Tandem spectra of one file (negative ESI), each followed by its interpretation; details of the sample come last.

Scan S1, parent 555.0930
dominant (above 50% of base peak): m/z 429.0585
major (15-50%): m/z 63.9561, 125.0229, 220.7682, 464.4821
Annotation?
Ion formula probably C30H19O11-. Much of the strong signal is not assigned to this ion.

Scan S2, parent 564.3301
dominant (above 50% of base peak): m/z 279.2326 [C18H31O2-]
major (15-50%): m/z 215.1820
minor (4-15%): m/z 304.2938, 489.7525
Identity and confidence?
Tentatively the lipid LPC 18:2 (C26H50NO7P, [M+HCOO]-).

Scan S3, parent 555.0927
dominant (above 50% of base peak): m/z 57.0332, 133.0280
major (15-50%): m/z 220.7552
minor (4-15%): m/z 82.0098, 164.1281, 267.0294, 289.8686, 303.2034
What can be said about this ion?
The ion is C30H19O11-. A better scan would help confirm this. Much of the strong signal is not assigned to this ion.

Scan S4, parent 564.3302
dominant (above 50% of base peak): m/z 279.2332 [C18H31O2-]
major (15-50%): m/z 220.7647
minor (4-15%): m/z 224.0686 [C7H15NO5P-], 433.1174, 468.1141
Identity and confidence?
Tentatively the lipid LPC 18:2 (C26H50NO7P, [M+HCOO]-).

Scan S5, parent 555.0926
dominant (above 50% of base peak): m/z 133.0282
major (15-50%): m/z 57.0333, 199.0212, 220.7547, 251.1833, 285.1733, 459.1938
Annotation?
The ion is C30H19O11-. A better scan would help confirm this.

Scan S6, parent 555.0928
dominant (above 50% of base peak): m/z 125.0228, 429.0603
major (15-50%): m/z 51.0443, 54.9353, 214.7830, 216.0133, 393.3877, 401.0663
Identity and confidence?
The ion is C30H19O11-.

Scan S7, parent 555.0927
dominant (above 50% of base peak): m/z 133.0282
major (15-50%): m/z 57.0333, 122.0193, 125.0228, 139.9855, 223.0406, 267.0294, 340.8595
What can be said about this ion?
The ion is C30H19O11-.

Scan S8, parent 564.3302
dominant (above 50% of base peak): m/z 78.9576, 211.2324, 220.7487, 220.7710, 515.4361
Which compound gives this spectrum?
Ion formula probably C27H51NO9P-. A better scan would help confirm this. Much of the strong signal is not assigned to this ion.

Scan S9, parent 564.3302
dominant (above 50% of base peak): m/z 279.2327 [C18H31O2-]
minor (4-15%): m/z 53.9665, 85.0163, 220.7585
What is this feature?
Tentatively the lipid LPC 18:2 (C26H50NO7P, [M+HCOO]-).

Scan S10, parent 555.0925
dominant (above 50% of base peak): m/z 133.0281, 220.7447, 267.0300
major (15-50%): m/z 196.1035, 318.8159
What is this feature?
The ion is C30H19O11-. A better scan would help confirm this.

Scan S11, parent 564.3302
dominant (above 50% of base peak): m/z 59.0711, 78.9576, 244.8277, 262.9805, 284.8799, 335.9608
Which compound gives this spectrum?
Ion formula probably C27H51NO9P-. A better scan would help confirm this. Much of the strong signal is not assigned to this ion.

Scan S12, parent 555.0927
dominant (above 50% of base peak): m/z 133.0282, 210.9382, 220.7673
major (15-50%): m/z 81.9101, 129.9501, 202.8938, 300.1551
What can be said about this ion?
Likely inorganic or metal-containing ion.

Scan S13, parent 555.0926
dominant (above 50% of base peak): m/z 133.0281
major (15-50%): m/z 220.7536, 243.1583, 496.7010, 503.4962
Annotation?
The ion is C30H19O11-. A better scan would help confirm this.

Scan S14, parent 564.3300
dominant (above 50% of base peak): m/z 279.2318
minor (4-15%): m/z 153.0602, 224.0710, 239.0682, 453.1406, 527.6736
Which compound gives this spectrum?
Tentatively the lipid LPC 18:2 (C26H50NO7P, [M+HCOO]-).

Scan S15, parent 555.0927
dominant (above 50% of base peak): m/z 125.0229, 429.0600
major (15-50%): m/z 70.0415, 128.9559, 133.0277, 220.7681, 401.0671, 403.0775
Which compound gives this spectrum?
The ion is C30H19O11-.

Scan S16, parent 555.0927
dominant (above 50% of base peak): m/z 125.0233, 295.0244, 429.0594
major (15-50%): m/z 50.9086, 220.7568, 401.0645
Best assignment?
The ion is C30H19O11-.

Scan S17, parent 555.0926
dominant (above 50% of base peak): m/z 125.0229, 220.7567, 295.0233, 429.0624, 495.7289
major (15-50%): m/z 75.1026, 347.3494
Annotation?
The ion is C30H19O11-. A better scan would help confirm this. Much of the strong signal is not assigned to this ion.

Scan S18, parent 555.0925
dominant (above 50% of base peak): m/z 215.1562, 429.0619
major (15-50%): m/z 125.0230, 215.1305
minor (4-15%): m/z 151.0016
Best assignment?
The ion is C30H19O11-.

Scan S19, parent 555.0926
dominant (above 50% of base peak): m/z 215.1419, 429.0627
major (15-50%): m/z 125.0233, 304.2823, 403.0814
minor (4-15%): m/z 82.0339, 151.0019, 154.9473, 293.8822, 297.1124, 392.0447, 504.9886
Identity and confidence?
The ion is C30H19O11-. A better scan would help confirm this.

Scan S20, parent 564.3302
dominant (above 50% of base peak): m/z 279.2321 [C18H31O2-]
major (15-50%): m/z 220.7620
minor (4-15%): m/z 54.9491, 78.9574, 106.0703, 234.8911, 325.7428, 550.7123
What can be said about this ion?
Tentatively the lipid LPC 18:2 (C26H50NO7P, [M+HCOO]-). A better scan would help confirm this.

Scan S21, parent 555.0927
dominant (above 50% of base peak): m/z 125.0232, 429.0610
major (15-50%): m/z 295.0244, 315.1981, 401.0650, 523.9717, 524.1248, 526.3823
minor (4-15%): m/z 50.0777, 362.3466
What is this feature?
The ion is C30H19O11-.

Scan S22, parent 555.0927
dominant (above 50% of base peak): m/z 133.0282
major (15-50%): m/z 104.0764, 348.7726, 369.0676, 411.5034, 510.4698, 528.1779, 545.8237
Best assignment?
The ion is C30H19O11-. A better scan would help confirm this. Much of the strong signal is not assigned to this ion.

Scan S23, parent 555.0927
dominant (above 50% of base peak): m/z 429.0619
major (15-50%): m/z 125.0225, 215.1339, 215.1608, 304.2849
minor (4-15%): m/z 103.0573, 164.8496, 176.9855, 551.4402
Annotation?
The ion is C30H19O11-. Much of the strong signal is not assigned to this ion.

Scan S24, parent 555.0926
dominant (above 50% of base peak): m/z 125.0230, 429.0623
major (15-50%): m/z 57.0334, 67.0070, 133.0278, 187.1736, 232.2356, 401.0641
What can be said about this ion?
The ion is C30H19O11-.

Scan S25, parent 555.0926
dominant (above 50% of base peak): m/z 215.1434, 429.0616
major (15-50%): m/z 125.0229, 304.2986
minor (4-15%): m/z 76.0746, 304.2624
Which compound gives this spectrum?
The ion is C30H19O11-.
